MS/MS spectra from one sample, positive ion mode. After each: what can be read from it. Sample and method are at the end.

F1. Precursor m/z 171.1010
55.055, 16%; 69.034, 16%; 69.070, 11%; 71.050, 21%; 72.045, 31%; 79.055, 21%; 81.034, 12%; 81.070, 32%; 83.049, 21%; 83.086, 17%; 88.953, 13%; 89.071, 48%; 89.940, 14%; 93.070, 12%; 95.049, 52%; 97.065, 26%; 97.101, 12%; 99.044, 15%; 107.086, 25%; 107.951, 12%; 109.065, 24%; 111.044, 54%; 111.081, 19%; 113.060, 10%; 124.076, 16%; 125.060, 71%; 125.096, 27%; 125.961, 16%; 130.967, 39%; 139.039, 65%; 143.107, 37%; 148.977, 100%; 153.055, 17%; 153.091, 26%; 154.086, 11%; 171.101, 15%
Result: Neutral losses: H2O to 153.091, CO to 143.107, CH2O2 to 125.096, C2H6O to 125.060. Ion C9H15O3+, likely [M+H]+ of C9H14O3; structure open. Confidence 0.90. RT 33 s.

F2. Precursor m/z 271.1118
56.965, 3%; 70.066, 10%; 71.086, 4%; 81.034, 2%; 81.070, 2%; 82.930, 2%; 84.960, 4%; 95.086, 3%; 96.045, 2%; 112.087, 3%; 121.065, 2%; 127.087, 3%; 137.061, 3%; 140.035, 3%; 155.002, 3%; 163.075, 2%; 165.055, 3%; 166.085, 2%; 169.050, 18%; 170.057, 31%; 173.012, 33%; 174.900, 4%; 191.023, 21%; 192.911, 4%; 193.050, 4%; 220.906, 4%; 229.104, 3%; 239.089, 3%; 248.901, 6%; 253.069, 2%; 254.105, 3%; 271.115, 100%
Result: Low-mass fragments fit 140.035 C6H6NO3+, 137.061 C8H9O2+, 121.065 C8H9O+, 96.045 C5H6NO+, 95.086 C7H11+, 81.070 C6H9+, 71.086 C5H11+, 70.066 C4H8N+. Possible markers: 70.066 (proline immonium). No confident formula. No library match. RT 33 s.

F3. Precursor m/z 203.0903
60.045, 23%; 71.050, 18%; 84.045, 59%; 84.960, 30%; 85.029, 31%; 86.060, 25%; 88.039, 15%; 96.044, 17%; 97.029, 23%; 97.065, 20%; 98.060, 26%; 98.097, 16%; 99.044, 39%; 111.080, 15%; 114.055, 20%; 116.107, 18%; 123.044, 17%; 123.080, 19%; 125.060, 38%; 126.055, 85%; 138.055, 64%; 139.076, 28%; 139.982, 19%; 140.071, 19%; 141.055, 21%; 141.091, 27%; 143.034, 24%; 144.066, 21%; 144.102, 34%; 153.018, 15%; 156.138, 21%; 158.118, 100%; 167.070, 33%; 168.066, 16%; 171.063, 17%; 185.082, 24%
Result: Neutral losses: 2 H2O to 167.070. Tentative composition C9H15O5+. A better scan would help confirm this. Much of the strong signal is not assigned to this ion. RT 33 s.

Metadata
Organism: Homo sapiens
MS platform: Q Exactive
Study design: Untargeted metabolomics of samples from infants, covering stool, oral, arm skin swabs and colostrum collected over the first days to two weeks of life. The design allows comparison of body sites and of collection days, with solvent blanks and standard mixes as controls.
Time: day 5
Method: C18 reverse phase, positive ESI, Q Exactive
Material: feces
Extract: ethanol-water (9:1)
